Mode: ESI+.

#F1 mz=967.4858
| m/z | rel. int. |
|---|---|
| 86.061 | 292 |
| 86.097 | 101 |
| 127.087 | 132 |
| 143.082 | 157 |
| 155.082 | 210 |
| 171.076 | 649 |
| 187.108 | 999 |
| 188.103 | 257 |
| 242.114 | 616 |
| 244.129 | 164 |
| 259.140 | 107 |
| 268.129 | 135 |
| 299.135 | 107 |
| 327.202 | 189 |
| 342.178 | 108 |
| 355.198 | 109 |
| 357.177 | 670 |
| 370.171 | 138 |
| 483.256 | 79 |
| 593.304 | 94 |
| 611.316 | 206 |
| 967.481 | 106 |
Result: Ion C41H67N12O15+, likely [M+H]+ of C41H66N12O15; structure open. Eluted at 2.5 min.
Annotated peaks: 86.061 = C4H8NO+; 86.097 = C5H12N+; 127.087 = C6H11N2O+; 143.082 = C6H11N2O2+; 155.082 = C7H11N2O2+; 171.076 = C7H11N2O3+; 187.108 = C8H15N2O3+; 188.103 = C7H14N3O3+; 242.114 = C10H16N3O4+; 244.129 = C10H18N3O4+; 259.140 = C10H19N4O4+; 268.129 = C12H18N3O4+; 967.481 = C41H67N12O15+ precursor

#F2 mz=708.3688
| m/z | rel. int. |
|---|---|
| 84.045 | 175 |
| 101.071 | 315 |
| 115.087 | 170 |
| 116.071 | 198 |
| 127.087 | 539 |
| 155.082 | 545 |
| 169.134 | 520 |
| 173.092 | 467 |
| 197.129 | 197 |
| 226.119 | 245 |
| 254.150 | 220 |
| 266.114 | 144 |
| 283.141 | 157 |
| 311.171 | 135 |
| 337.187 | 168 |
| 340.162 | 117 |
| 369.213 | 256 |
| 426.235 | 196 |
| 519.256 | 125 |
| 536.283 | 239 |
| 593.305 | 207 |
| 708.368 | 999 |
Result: Ion C31H50N9O10+, likely [M+H]+ of C31H49N9O10; structure open. Eluted at 2.4 min.
Annotated peaks: 84.045 = C4H6NO+; 101.071 = C4H9N2O+; 115.087 = C5H11N2O+; 116.071 = C5H10NO2+; 127.087 = C6H11N2O+; 155.082 = C7H11N2O2+; 169.134 = C9H17N2O+; 173.092 = C7H13N2O3+; 197.129 = C10H17N2O2+; 226.119 = C10H16N3O3+; 254.150 = C12H20N3O3+; 266.114 = C12H16N3O4+; 519.256 = C24H35N6O7+; 708.368 = C31H50N9O10+ precursor

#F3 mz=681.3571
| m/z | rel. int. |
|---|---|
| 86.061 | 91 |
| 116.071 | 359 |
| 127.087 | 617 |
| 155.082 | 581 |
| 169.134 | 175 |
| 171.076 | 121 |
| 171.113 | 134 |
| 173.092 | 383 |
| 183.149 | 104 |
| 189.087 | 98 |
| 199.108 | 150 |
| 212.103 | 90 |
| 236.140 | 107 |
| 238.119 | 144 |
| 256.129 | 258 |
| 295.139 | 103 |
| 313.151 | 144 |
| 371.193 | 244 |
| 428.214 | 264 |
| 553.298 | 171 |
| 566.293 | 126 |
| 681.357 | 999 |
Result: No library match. No confident formula. By mass alone: 173.092 C7H13N2O3+, 171.076 C7H11N2O3+, 155.082 C7H11N2O2+, 127.087 C6H11N2O+, 116.071 C5H10NO2+, 86.061 C4H8NO+. Eluted at 2.5 min.

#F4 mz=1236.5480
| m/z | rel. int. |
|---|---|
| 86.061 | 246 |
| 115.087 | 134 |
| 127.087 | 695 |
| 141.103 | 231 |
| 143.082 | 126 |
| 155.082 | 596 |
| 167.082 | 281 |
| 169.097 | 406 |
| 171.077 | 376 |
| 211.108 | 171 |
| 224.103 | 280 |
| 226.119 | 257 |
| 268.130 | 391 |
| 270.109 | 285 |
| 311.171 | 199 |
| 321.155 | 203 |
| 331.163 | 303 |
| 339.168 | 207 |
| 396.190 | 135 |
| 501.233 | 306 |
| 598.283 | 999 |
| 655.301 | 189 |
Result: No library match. No confident formula. By mass alone: 171.077 C7H11N2O3+, 169.097 C8H13N2O2+, 167.082 C8H11N2O2+, 155.082 C7H11N2O2+, 143.082 C6H11N2O2+, 141.103 C7H13N2O+, 127.087 C6H11N2O+, 115.087 C5H11N2O+, 86.061 C4H8NO+. Eluted at 2.4 min.

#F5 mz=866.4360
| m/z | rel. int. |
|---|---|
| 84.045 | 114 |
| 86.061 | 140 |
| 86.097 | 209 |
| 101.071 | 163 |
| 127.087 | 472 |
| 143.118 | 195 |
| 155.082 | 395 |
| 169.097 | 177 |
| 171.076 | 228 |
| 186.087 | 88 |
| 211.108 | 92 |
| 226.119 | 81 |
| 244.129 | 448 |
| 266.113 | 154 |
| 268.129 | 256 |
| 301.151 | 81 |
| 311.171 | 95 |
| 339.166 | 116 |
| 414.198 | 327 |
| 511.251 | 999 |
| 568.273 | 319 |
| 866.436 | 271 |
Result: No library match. No confident formula. By mass alone: 171.076 C7H11N2O3+, 155.082 C7H11N2O2+, 143.118 C7H15N2O+, 127.087 C6H11N2O+, 101.071 C4H9N2O+, 86.097 C5H12N+, 86.061 C4H8NO+, 84.045 C4H6NO+. Eluted at 2.5 min.

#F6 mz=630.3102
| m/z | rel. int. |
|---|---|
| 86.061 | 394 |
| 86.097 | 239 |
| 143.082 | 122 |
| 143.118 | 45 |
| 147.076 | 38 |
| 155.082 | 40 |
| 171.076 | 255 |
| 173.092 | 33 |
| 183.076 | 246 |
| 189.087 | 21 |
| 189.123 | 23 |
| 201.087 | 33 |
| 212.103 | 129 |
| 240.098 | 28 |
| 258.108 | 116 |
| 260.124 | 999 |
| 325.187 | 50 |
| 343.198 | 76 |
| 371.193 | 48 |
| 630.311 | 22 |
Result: Ion C26H44N7O11+, likely [M+H]+ of C26H43N7O11; structure open. Eluted at 2.4 min.
Annotated peaks: 86.061 = C4H8NO+; 86.097 = C5H12N+; 143.082 = C6H11N2O2+; 143.118 = C7H15N2O+; 171.076 = C7H11N2O3+; 183.076 = C8H11N2O3+; 212.103 = C9H14N3O3+; 258.108 = C10H16N3O5+; 260.124 = C10H18N3O5+; 630.311 = C26H44N7O11+ precursor

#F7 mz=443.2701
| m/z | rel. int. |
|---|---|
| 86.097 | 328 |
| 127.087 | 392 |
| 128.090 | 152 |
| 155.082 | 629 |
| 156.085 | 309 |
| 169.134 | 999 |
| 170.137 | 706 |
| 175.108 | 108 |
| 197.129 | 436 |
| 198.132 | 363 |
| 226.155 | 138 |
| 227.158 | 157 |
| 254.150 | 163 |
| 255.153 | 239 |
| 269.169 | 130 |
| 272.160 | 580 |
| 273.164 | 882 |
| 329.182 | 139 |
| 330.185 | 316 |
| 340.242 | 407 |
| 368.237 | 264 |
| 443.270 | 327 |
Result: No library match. No confident formula. Losses from the precursor: C2H5NO2 to 368.237. By mass alone: 155.082 C7H11N2O2+, 127.087 C6H11N2O+, 86.097 C5H12N+. Eluted at 2.4 min.

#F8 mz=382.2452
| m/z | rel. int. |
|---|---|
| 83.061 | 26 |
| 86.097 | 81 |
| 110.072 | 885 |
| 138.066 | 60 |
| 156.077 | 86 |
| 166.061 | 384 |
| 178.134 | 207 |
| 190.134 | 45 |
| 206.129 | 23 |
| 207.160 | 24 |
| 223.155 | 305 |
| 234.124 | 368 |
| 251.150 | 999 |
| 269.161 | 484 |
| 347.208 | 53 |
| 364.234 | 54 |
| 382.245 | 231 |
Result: Tentatively CCC(C)C(N)C(=O)NC(Cc1cnc[nH]1)C(=O)NC(CC(C)C)C(=O)O or a related isomer (C18H31N5O4, [M+H]+). Eluted at 2.4 min.
Structure candidates for C18H31N5O4 [M+H]+, most likely first: CC(C)CC(N)C(=O)NC(Cc1cnc[nH]1)C(=O)NC(CC(C)C)C(=O)O: 0.15; CCC(C)C(NC(=O)C(Cc1cnc[nH]1)NC(=O)C(N)CC(C)C)C(=O)O: 0.09; CCC(C)C(N)C(=O)NC(Cc1cnc[nH]1)C(=O)NC(CC(C)C)C(=O)O: 0.05; CCC(C)C(N)C(=O)NC(Cc1cnc[nH]1)C(=O)NC(C(=O)O)C(C)CC: 0.04; something else: 0.67
Annotated peaks: 86.097 = C5H12N+; 110.072 = C5H8N3+; 138.066 = C6H8N3O+; 156.077 = C6H10N3O2+; 166.061 = C7H8N3O2+; 178.134 = C10H16N3+; 190.134 = C11H16N3+; 223.155 = C11H19N4O+; 234.124 = C12H16N3O2+; 251.150 = C12H19N4O2+; 269.161 = C12H21N4O3+; 347.208 = C18H27N4O3+ (loss of H2O + NH3); 364.234 = C18H30N5O3+ (loss of H2O); 382.245 = C18H32N5O4+ precursor

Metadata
Organism: Alteromonas
Mass spectrometer: Q Exactive
This injection: method: native ESI with post-column iron addition; genotype: wild type; extract: PPL SPE, acidified to pH 2; medium: iron-free medium
Project: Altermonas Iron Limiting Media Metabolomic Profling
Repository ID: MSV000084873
